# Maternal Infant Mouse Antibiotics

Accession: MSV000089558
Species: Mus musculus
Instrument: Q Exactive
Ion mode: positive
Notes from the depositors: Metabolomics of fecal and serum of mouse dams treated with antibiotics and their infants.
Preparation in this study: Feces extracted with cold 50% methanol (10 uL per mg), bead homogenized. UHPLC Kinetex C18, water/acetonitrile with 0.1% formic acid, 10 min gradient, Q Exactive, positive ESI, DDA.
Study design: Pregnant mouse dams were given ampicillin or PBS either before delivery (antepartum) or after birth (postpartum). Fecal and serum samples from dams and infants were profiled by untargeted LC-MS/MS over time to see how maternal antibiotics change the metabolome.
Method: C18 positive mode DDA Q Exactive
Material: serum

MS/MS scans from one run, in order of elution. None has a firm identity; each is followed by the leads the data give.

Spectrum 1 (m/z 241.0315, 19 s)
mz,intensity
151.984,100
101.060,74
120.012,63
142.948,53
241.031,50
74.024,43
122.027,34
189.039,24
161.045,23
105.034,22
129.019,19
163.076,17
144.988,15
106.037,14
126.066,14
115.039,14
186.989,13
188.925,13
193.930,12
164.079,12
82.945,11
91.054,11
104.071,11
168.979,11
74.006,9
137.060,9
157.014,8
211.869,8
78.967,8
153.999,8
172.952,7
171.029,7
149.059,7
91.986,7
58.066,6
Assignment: [M+H]+ of C6H12N2O4S2; best candidate, uncertain: Cystine, NC(CSSCC(N)C(=O)O)C(=O)O. Likely class: Carboxylic acids and derivatives. Confidence 0.58.
Candidates for C6H12N2O4S2 [M+H]+, with the chance of each: Cystine, NC(CSSCC(N)C(=O)O)C(=O)O 0.58; other 0.42
Fragment ions: 58.066 = C3H8N+ loss of C3H5NO4S2; 74.006 = C2H4NS+ loss of C4H9NO4S; 74.024 = C2H4NO2+ loss of C4H9NO2S2; 78.967 = CH3S2+ loss of C5H10N2O4; 101.060 = C5H9O2+ loss of CH4N2O2S2; 104.071 = C4H10NO2+ loss of C2H3NO2S2; 115.039 = C5H7O3+ loss of CH6N2OS2; 120.012 = C3H6NO2S+ loss of C3H7NO2S; 122.027 = C3H8NO2S+ loss of C3H5NO2S; 129.019 = C5H5O4+ loss of CH8N2S2; 151.984 = C3H6NO2S2+ loss of C3H7NO2; 153.999 = C3H8NO2S2+ loss of C3H5NO2; 241.031 = C6H13N2O4S2+ precursor

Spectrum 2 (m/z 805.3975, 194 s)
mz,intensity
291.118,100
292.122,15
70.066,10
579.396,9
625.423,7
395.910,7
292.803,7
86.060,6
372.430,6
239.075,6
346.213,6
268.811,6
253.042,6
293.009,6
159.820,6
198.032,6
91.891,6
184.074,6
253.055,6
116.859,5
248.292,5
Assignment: By mass alone: 86.060 C4H8NO+, 70.066 C4H8N+. Formula: undetermined. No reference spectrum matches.

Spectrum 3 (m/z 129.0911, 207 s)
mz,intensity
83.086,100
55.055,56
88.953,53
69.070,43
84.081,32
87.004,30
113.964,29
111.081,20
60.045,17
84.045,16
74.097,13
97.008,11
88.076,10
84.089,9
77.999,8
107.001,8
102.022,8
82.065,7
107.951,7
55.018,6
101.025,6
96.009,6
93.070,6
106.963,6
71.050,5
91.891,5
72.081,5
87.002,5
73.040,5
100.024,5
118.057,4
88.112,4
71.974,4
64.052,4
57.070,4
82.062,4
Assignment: Losses from the precursor: H2O to 111.081, CH2O2 to 83.086, C2H4O2 to 69.070. By mass alone: 111.081 C7H11O+, 88.076 C4H10NO+, 84.081 C5H10N+, 84.045 C4H6NO+, 83.086 C6H11+, 82.065 C5H8N+, 72.081 C4H10N+, 71.050 C4H7O+, 69.070 C5H9+, 60.045 C2H6NO+, 55.055 C4H7+. Possible markers: 84.081 (lysine or pipecolate immonium), 84.045 (glutamate or glutamine fragment). Formula: undetermined. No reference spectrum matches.

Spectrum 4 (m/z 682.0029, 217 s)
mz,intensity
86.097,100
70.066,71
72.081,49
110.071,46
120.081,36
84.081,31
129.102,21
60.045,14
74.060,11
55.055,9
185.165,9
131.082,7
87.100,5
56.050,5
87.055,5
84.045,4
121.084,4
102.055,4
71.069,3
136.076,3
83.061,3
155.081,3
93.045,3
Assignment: By mass alone: 131.082 C5H11N2O2+, 129.102 C6H13N2O+, 120.081 C8H10N+, 110.071 C5H8N3+, 87.055 C3H7N2O+, 86.097 C5H12N+, 84.081 C5H10N+, 74.060 C3H8NO+, 72.081 C4H10N+, 70.066 C4H8N+, 56.050 C3H6N+. Possible markers: 120.081 (phenylalanine immonium), 110.071 (histidine immonium), 86.097 (leucine or isoleucine immonium). Formula: undetermined. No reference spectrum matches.

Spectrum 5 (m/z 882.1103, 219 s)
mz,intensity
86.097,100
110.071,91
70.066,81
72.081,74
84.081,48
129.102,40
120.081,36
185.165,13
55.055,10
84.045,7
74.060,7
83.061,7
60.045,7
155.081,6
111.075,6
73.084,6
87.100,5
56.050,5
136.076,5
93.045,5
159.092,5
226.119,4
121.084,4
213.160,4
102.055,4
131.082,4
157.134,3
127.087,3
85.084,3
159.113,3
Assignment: By mass alone: 155.081 C7H11N2O2+, 136.076 C8H10NO+, 129.102 C6H13N2O+, 120.081 C8H10N+, 110.071 C5H8N3+, 86.097 C5H12N+, 84.081 C5H10N+, 84.045 C4H6NO+, 83.061 C4H7N2+, 74.060 C3H8NO+, 72.081 C4H10N+, 70.066 C4H8N+, 60.045 C2H6NO+, 56.050 C3H6N+, 55.055 C4H7+. Possible markers: 120.081 (phenylalanine immonium), 110.071 (histidine immonium), 86.097 (leucine or isoleucine immonium). Formula: undetermined. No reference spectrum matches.

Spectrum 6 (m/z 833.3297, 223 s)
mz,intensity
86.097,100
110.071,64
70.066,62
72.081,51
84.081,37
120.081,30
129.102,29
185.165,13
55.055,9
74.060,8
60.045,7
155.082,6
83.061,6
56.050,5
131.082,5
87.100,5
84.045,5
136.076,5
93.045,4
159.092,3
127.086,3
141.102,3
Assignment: By mass alone: 155.082 C7H11N2O2+, 131.082 C5H11N2O2+, 129.102 C6H13N2O+, 120.081 C8H10N+, 110.071 C5H8N3+, 86.097 C5H12N+, 84.081 C5H10N+, 83.061 C4H7N2+, 74.060 C3H8NO+, 72.081 C4H10N+, 70.066 C4H8N+, 60.045 C2H6NO+, 56.050 C3H6N+, 55.055 C4H7+. Possible markers: 120.081 (phenylalanine immonium), 110.071 (histidine immonium), 86.097 (leucine or isoleucine immonium). Formula: undetermined. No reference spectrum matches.

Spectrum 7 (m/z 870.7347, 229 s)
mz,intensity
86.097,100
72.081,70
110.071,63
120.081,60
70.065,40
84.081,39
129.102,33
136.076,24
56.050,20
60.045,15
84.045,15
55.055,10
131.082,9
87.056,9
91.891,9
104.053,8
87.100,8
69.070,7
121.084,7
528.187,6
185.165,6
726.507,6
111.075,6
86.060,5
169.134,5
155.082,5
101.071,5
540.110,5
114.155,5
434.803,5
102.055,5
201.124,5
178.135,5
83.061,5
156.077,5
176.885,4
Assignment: By mass alone: 169.134 C9H17N2O+, 155.082 C7H11N2O2+, 136.076 C8H10NO+, 131.082 C5H11N2O2+, 129.102 C6H13N2O+, 120.081 C8H10N+, 110.071 C5H8N3+, 101.071 C4H9N2O+, 87.056 C3H7N2O+, 86.097 C5H12N+, 86.060 C4H8NO+, 84.081 C5H10N+, 84.045 C4H6NO+, 72.081 C4H10N+, 70.065 C4H8N+, 69.070 C5H9+, 60.045 C2H6NO+. Possible markers: 136.076 (tyrosine immonium), 120.081 (phenylalanine immonium), 110.071 (histidine immonium). Formula: undetermined. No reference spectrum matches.

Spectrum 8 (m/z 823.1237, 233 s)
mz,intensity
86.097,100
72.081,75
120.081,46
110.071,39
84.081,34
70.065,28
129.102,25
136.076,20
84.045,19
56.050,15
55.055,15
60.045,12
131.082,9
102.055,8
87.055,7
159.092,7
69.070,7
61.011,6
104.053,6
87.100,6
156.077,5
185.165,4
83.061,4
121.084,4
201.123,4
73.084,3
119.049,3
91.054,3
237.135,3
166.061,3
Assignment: By mass alone: 159.092 C10H11N2+, 156.077 C6H10N3O2+, 136.076 C8H10NO+, 131.082 C5H11N2O2+, 129.102 C6H13N2O+, 120.081 C8H10N+, 110.071 C5H8N3+, 102.055 C4H8NO2+, 87.055 C3H7N2O+, 86.097 C5H12N+, 84.081 C5H10N+, 84.045 C4H6NO+, 72.081 C4H10N+, 70.065 C4H8N+, 69.070 C5H9+, 60.045 C2H6NO+, 55.055 C4H7+. Possible markers: 136.076 (tyrosine immonium), 120.081 (phenylalanine immonium), 110.071 (histidine immonium). Formula: undetermined. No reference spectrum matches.

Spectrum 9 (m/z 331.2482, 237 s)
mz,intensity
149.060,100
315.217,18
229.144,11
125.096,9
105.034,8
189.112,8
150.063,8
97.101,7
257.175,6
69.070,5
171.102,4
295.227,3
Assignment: Tentatively the lipid FA 18:1;O3 (C18H34O5, [M+H]+). Confidence 0.50.
Fragment ions: 69.070 = C5H9+; 97.101 = C7H13+; 105.034 = C7H5O+; 125.096 = C8H13O+; 149.060 = C9H9O2+ loss of C9H26O3; 171.102 = C9H15O3+ loss of C9H20O2; 189.112 = C9H17O4+ loss of C9H18O; 229.144 = C12H21O4+ loss of C6H14O; 257.175 = C14H25O4+ loss of C4H10O; 315.217 = C17H31O5+ loss of CH4

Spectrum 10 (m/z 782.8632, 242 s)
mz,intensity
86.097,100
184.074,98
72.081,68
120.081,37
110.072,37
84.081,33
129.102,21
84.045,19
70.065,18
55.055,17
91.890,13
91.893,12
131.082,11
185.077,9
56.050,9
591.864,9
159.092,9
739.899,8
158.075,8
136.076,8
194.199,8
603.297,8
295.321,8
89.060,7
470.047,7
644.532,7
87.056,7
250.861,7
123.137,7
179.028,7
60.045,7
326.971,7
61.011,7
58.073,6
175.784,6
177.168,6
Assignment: By mass alone: 159.092 C10H11N2+, 136.076 C8H10NO+, 131.082 C5H11N2O2+, 129.102 C6H13N2O+, 120.081 C8H10N+, 110.072 C5H8N3+, 89.060 C4H9O2+, 87.056 C3H7N2O+, 86.097 C5H12N+, 84.081 C5H10N+, 84.045 C4H6NO+, 72.081 C4H10N+, 70.065 C4H8N+, 55.055 C4H7+. Possible markers: 120.081 (phenylalanine immonium), 110.072 (histidine immonium), 84.081 (lysine or pipecolate immonium). Formula: undetermined. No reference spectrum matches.

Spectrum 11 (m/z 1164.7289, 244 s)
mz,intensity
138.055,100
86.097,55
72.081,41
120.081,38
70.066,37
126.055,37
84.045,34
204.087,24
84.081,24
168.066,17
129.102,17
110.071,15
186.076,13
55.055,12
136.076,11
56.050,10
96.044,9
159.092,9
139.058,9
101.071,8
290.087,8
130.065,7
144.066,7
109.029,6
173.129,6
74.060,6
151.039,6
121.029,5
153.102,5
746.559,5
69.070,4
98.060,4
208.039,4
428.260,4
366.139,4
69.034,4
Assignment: By mass alone: 173.129 C8H17N2O2+, 168.066 C8H10NO3+, 159.092 C10H11N2+, 153.102 C8H13N2O+, 144.066 C6H10NO3+, 138.055 C7H8NO2+, 136.076 C8H10NO+, 130.065 C9H8N+, 129.102 C6H13N2O+, 126.055 C6H8NO2+, 120.081 C8H10N+, 110.071 C5H8N3+, 109.029 C6H5O2+, 101.071 C4H9N2O+, 96.044 C5H6NO+, 86.097 C5H12N+, 84.081 C5H10N+, 84.045 C4H6NO+, 74.060 C3H8NO+, 72.081 C4H10N+, 70.066 C4H8N+, 55.055 C4H7+. Possible markers: 120.081 (phenylalanine immonium), 86.097 (leucine or isoleucine immonium), 84.081 (lysine or pipecolate immonium). Formula: undetermined. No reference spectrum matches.

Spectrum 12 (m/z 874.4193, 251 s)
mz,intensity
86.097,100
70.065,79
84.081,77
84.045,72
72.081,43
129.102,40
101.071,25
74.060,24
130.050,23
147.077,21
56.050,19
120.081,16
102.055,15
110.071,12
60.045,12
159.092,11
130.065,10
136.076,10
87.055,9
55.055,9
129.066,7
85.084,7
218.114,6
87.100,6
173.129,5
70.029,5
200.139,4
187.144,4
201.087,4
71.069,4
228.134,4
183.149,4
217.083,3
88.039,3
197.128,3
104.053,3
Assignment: By mass alone: 159.092 C10H11N2+, 147.077 C5H11N2O3+, 136.076 C8H10NO+, 130.065 C9H8N+, 130.050 C5H8NO3+, 129.102 C6H13N2O+, 129.066 C5H9N2O2+, 120.081 C8H10N+, 110.071 C5H8N3+, 102.055 C4H8NO2+, 101.071 C4H9N2O+, 87.055 C3H7N2O+, 86.097 C5H12N+, 84.081 C5H10N+, 84.045 C4H6NO+, 74.060 C3H8NO+, 72.081 C4H10N+, 70.065 C4H8N+, 60.045 C2H6NO+, 56.050 C3H6N+, 55.055 C4H7+. Possible markers: 120.081 (phenylalanine immonium), 86.097 (leucine or isoleucine immonium), 84.081 (lysine or pipecolate immonium). Formula: undetermined. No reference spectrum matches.

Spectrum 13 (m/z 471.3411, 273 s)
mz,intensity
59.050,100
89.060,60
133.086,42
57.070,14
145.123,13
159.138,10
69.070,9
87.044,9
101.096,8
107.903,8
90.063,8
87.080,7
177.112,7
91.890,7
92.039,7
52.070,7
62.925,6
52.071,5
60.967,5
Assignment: By mass alone: 159.138 C9H19O2+, 145.123 C8H17O2+, 133.086 C6H13O3+, 101.096 C6H13O+, 89.060 C4H9O2+, 87.080 C5H11O+, 87.044 C4H7O2+, 69.070 C5H9+, 59.050 C3H7O+, 57.070 C4H9+. Possible markers: 133.086 (polyethylene glycol unit), 89.060 (polyethylene glycol unit). Ranked ion formulas (unconfirmed): C23H48N2NaO6+ 0.08. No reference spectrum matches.

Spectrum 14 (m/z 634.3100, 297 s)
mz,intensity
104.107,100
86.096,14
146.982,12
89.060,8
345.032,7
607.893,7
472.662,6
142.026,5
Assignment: By mass alone: 104.107 C5H14NO+, 89.060 C4H9O2+, 86.096 C5H12N+. Possible markers: 104.107 (choline). Formula: undetermined. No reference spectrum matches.

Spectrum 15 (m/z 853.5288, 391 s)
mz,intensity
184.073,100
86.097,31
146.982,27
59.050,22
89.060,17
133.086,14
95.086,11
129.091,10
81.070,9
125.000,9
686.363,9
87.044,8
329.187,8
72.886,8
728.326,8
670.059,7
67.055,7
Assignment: By mass alone: 133.086 C6H13O3+, 129.091 C7H13O2+, 95.086 C7H11+, 89.060 C4H9O2+, 87.044 C4H7O2+, 86.097 C5H12N+, 81.070 C6H9+, 67.055 C5H7+, 59.050 C3H7O+. Possible markers: 89.060 (polyethylene glycol unit). Formula: undetermined. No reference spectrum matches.
